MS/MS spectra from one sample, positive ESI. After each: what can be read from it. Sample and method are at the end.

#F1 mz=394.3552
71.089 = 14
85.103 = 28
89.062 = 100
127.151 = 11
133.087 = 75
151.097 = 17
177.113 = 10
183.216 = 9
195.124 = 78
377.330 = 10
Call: Neutral losses: NH3 to 377.330. Ion formula C21H48NO5+; adduct and structure open. Class: Organooxygen compounds. A better scan would help confirm this. It comes off at 7.5 min.

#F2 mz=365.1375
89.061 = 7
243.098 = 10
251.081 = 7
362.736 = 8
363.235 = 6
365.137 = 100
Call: Ion C20H22NaO5+, likely [M+Na]+ of C20H22O5; structure open. A better scan would help confirm this. It comes off at 7.7 min.
Possible structures for C20H22O5 [M+Na]+ (probability): Di(propylene glycol) dibenzoate, CC(COCC(C)OC(=O)c1ccccc1)OC(=O)c1ccccc1 (23%); 2-(2-benzoyloxypropoxy)propyl benzoate, CC(COC(=O)c1ccccc1)OCC(C)OC(=O)c1ccccc1 (16%); 3-(3-benzoyloxypropoxy)propyl benzoate, O=C(OCCCOCCCOC(=O)c1ccccc1)c1ccccc1 (12%); 2-(1-benzoyloxypropan-2-yloxy)propyl benzoate, CC(COC(=O)c1ccccc1)OC(C)COC(=O)c1ccccc1 (5%); other (44%)

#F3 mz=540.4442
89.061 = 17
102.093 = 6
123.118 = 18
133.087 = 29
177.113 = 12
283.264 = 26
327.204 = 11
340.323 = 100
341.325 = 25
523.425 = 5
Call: Best ion formula, uncertain: C28H62NO8+. A better scan would help confirm this. It comes off at 7.8 min.

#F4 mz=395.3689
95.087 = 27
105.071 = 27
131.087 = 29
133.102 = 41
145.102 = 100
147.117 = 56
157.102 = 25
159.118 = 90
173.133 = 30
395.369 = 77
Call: Best ion formula, uncertain: C29H47+. It comes off at 7.8 min.
Possible structures (probability): Ikshusterol, CCC(CCC(C)C1CCC2C3C(O)C=C4CC(O)CCC4(C)C3CCC12C)C(C)C as [M+H-2H2O]+ (19%); Stigmast-4-ene-3,6-diol, CCC(CCC(C)C1CCC2C3CC(O)C4=CC(O)CCC4(C)C3CCC12C)C(C)C as [M+H-2H2O]+ (4%); CCC(CCC(C)C1CCC2C3C=CC4=CC=CCC4(C)C3CCC12C)C(C)C as [M+H]+ (4%); other (73%)

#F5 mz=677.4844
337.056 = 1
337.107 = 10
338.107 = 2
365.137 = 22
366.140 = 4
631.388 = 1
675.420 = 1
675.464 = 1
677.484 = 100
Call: Best ion formula, uncertain: C34H70NaO11+. Another ion of the same compound would help confirm this. It comes off at 7.8 min.

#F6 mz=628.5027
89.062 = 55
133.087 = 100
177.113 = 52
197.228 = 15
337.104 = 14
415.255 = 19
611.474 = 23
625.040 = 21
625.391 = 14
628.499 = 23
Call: Neutral losses: NH3 to 611.474. Best ion formula, uncertain: C32H70NO10+. A better scan would help confirm this. It comes off at 7.9 min.
Possible structures for C32H66O10 [M+NH4]+ (probability): CCCCCCCCCCCCCCOCCOCCOCCOCCOCCOCCOCCOCCOCCO (30%); CCCCCCCCOCCOCCOCCOCCOCCOCCOCCOCCOCCOCCCCCC (4%); CCCCCCCOCCOCCOCCOCCOCCOCCOCCOCCOCCOCCCCCCC (3%); other (63%)

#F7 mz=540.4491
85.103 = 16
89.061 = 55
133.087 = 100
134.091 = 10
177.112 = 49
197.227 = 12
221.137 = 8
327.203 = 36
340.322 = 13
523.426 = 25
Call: [M+NH4]+ of C28H58O8; a weak lead is CCCCCCCCCCCCCCOCCOCCOCCOCCOCCOCCOCCO or something close to it. A better scan would help confirm this. It comes off at 7.9 min.
Possible structures for C28H58O8 [M+NH4]+ (probability): CCCCCCCCCCCCCCOCCOCCOCCOCCOCCOCCOCCO (52%); other (48%)

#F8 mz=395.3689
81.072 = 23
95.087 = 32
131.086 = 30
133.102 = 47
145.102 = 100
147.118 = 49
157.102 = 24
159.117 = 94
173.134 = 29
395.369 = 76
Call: Main product ions: 159.117 C12H15+, 147.118 C11H15+, 145.102 C11H13+. Best ion formula, uncertain: C29H47+. It comes off at 7.9 min.
Possible structures (probability): Ikshusterol, CCC(CCC(C)C1CCC2C3C(O)C=C4CC(O)CCC4(C)C3CCC12C)C(C)C as [M+H-2H2O]+ (19%); Stigmast-4-ene-3,6-diol, CCC(CCC(C)C1CCC2C3CC(O)C4=CC(O)CCC4(C)C3CCC12C)C(C)C as [M+H-2H2O]+ (4%); CCC(CCC(C)C1CCC2C3C=CC4=CC=CCC4(C)C3CCC12C)C(C)C as [M+H]+ (4%); other (73%)

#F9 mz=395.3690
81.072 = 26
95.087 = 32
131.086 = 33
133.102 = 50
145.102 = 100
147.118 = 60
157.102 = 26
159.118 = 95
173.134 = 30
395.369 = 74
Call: Ion C29H47+, likely [M+H-2H2O]+ of C29H50O2; structure open. It comes off at 7.9 min.

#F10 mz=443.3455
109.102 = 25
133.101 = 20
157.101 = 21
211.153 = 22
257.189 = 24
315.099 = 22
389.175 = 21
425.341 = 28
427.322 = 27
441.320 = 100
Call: By mass alone: 109.102 C8H13+. Formula: undetermined. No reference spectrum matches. It comes off at 8.0 min.

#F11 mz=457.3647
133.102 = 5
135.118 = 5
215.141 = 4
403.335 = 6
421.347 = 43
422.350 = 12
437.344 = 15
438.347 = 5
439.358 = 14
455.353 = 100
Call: Best ion formula, uncertain: C30H47O3+. The selected precursor is its M+2 isotope peak. It comes off at 8.1 min.

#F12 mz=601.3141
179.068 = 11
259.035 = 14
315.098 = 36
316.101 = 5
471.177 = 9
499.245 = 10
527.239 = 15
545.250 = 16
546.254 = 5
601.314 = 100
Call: Neutral losses: C4H8 to 545.250. Ion C28H51NaO10P+, likely [M+Na]+ of C28H51O10P; structure open. A better scan would help confirm this. It comes off at 8.2 min.

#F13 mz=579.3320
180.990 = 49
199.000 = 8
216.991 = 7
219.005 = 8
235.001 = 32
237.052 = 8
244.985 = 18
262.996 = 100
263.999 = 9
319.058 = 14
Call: Ion C28H52O10P+, likely [M+H]+ of C28H51O10P; structure open. A better scan would help confirm this. It comes off at 8.2 min.
Possible structures for C28H51O10P [M+H]+ (probability): CCCCOC(=O)CC(C(=O)OCCCC)P(=O)(OCCCC)C(CC(=O)OCCCC)C(=O)OCCCC (in silico) (13%); other (87%)

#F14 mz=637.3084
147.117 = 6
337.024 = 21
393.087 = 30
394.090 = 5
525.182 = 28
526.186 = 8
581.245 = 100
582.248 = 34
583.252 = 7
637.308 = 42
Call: Neutral losses: C4H8 to 581.245. Candidate ion formulas, none certain: C29H49O15+ (98% of fragment height). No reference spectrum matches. It comes off at 8.3 min.

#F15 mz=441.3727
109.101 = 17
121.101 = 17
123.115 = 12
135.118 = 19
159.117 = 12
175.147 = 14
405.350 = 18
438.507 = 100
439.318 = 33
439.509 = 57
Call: Neutral losses: 2 H2O to 405.350. Ion formula C30H49O2+; adduct and structure open. A better scan would help confirm this. It comes off at 8.4 min.

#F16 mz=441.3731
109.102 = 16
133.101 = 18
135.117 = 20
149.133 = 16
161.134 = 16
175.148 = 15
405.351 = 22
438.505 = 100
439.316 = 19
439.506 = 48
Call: Neutral losses: 2 H2O to 405.351. Ion formula C30H49O2+; adduct and structure open. A better scan would help confirm this. It comes off at 8.4 min.
Possible structures for C30H52O4 [M+H-2H2O]+ (probability): Protopanaxatriol, CC(C)=CCCC(C)(O)C1CCC2(C)C1C(O)CC1C3(C)CCC(O)C(C)(C)C3C(O)CC12C (30%); other (70%)

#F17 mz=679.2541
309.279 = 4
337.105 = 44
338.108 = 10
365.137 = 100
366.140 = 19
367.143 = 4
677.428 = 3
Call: Candidate ion formulas, none certain: C40H39O10+ (88% of fragment height). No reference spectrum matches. It comes off at 8.5 min.

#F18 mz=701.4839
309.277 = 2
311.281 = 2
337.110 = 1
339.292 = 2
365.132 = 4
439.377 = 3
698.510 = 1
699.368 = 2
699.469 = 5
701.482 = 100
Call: Best ion formula, uncertain: C36H70NaO11+. A better scan would help confirm this. It comes off at 8.5 min.

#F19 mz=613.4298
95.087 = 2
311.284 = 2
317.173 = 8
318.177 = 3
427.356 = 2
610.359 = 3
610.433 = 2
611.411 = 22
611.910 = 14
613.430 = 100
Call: Ion formula C32H62NaO9+; adduct and structure open. Another ion of the same compound would help confirm this. It comes off at 8.6 min.

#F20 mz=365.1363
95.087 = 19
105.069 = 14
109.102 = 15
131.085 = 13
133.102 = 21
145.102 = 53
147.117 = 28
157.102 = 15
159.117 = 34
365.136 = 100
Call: Best ion formula, uncertain: C22H21O5+. It comes off at 8.7 min.

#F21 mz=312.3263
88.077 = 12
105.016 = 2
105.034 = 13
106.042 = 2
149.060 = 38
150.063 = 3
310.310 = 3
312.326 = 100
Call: Ion formula C20H42NO+; adduct and structure open. A better scan would help confirm this. It comes off at 8.9 min.

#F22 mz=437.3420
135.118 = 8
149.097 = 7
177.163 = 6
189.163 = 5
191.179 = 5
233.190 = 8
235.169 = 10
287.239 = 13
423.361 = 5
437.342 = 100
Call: Ion C30H45O2+, likely [M+H]+ of C30H44O2; structure open. A better scan would help confirm this. It comes off at 8.9 min.
Possible structures for C30H44O2 [M+H]+ (probability): CC1CCC2(C)CCC3(C)C(=CC(=O)C4C5(C)C=CC(=O)C(C)(C)C5CCC43C)C2C1C (in silico) (10%); CC1(C)CCC2(C)CCC3(C)C(=CC(=O)C4C5(C)C=CC(=O)C(C)(C)C5CCC43C)C2C1 (in silico) (9%); other (81%)

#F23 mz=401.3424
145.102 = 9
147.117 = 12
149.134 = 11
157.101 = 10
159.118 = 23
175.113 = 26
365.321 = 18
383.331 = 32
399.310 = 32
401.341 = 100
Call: Neutral losses: H2O to 383.331, 2 H2O to 365.321. Ion C27H45O2+, likely [M+H]+ of C27H44O2; structure open. Class: Steroids and steroid derivatives. A better scan would help confirm this. It comes off at 9.0 min.
Possible structures for C27H44O2 [M+H]+ (probability): 7-Oxocholesterol, CC(C)CCCC(C)C1CCC2C3C(=O)C=C4CC(O)CCC4(C)C3CCC12C (45%); CC(C)CCCC(C)C1CCC2C3C(=O)CC4CCC=C(O)C4(C)C3CCC12C (10%); CC(C)CCCC(C)C1CCC2C3CC=C4CC(O)CCC4(C)C3C(=O)CC12C (5%); alfacalcidol, C=C1C(=CC=C2CCCC3(C)C2CCC3C(C)CCCC(C)C)CC(O)CC1O (5%); other (35%)

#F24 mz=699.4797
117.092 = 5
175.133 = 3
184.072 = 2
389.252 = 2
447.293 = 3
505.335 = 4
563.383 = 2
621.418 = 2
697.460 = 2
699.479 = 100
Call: Best ion formula, uncertain: C38H69NO8P+. The selected precursor is its M+1 isotope peak. It comes off at 9.0 min.

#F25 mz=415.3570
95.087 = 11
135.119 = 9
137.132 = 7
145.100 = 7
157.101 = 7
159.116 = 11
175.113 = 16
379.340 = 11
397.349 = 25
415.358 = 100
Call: Ion C28H47O2+, likely [M+H]+ of C28H46O2; structure open. A better scan would help confirm this. It comes off at 9.2 min.
Possible structures for C28H46O2 [M+H]+ (probability): CC(C)C(C)CCC(C)C1CCC2C3C(C=O)=C4CC(O)CCC4(C)C3CCC12C (16%); CCC(CCCC1CCC2C3C(=O)C=C4CC(O)CCC4(C)C3CCC12C)C(C)C (9%); CC(CCCC(C)(C)C)C1CCC2C3C(=O)C=C4CC(O)CCC4(C)C3CCC12C (7%); 7-Ketocampesterol, CC(C)C(C)CCC(C)C1CCC2C3C(=O)C=C4CC(O)CCC4(C)C3CCC12C (6%); C=C1C(O)CC(=CC=C2CCCC3(C)C2CCC3C(C)CCCC(C)(C)C)CC1O (4%); other (58%)

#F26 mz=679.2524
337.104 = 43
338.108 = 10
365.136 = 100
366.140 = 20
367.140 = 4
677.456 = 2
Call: Candidate ion formulas, none certain: C40H39O10+ (92% of fragment height). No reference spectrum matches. It comes off at 9.2 min.

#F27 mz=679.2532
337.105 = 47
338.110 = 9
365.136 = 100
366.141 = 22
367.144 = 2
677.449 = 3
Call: Candidate ion formulas, none certain: C40H39O10+ (91% of fragment height). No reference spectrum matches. It comes off at 9.2 min.

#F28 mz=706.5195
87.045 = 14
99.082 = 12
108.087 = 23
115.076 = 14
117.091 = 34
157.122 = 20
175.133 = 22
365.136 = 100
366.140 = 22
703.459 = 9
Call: By mass alone: 99.082 C6H11O+, 87.045 C4H7O2+. Formula: undetermined. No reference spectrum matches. It comes off at 9.3 min.

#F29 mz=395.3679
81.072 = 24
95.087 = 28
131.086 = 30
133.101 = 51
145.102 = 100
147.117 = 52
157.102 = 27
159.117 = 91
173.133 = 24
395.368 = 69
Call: Fragments: 159.117 C12H15+, 147.117 C11H15+, 145.102 C11H13+, 133.101 C10H13+, 131.086 C10H11+, 95.087 C7H11+. Best ion formula, uncertain: C29H47+. Class: Steroids and steroid derivatives. It comes off at 9.3 min.
Possible structures (probability): Ikshusterol, CCC(CCC(C)C1CCC2C3C(O)C=C4CC(O)CCC4(C)C3CCC12C)C(C)C as [M+H-2H2O]+ (19%); Stigmast-4-ene-3,6-diol, CCC(CCC(C)C1CCC2C3CC(O)C4=CC(O)CCC4(C)C3CCC12C)C(C)C as [M+H-2H2O]+ (4%); CCC(CCC(C)C1CCC2C3C=CC4=CC=CCC4(C)C3CCC12C)C(C)C as [M+H]+ (4%); other (73%)

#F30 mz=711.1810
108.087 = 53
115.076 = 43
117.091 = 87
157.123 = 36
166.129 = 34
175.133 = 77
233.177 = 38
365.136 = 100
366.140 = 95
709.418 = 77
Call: Formula: undetermined. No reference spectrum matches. It comes off at 9.4 min.

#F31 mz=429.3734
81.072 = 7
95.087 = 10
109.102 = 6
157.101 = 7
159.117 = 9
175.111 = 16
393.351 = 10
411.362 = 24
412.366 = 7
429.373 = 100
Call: Neutral losses: H2O to 411.362, 2 H2O to 393.351. Assigned ions: 411.362 C29H47O+, 393.351 C29H45+, 175.111 C12H15O+. [M+H]+ of C29H48O2; a weak lead is CCC(CCC(C)C1CCC2C3C(=O)C=C4CC(O)CCC4(C)C3CCC12C)C(C)C or something close to it. It comes off at 9.4 min.
Possible structures for C29H48O2 [M+H]+ (probability): CCC(CCC(C)C1CCC2C3C(=O)C=C4CC(O)CCC4(C)C3CCC12C)C(C)C (24%); 6alpha-hydroxystigmast-4-en-3-one, CCC(CCC(C)C1CCC2C3CC(O)C4=CC(=O)CCC4(C)C3CCC12C)C(C)C (10%); CCC(CCC(C)C1CCC2C3C(C=O)=C4CC(O)CCC4(C)C3CCC12C)C(C)C (5%); other (61%)

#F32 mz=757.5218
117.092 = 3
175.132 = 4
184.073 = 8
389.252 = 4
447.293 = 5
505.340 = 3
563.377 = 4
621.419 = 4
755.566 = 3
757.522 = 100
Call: Best ion formula, uncertain: C42H75N2NaO6P+. Another ion of the same compound would help confirm this. It comes off at 9.4 min.

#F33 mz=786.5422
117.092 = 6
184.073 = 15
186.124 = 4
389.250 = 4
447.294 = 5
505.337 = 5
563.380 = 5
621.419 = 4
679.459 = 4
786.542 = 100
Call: Best ion formula, uncertain: C44H78NNaO7P+. Another ion of the same compound would help confirm this. It comes off at 9.6 min.

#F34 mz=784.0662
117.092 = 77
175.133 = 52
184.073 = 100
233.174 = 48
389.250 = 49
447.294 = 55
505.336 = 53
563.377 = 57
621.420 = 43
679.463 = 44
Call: Formula: undetermined. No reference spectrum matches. It comes off at 9.6 min.

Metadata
Species: Homo sapiens
Acquired on: maXis
Preparation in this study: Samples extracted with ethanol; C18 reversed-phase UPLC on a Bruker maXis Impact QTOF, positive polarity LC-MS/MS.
Method: C18 RP-UPLC maXis Impact positive mode
Clinical group: healthy late preterm infant
Material: oral cavity swab
Accession: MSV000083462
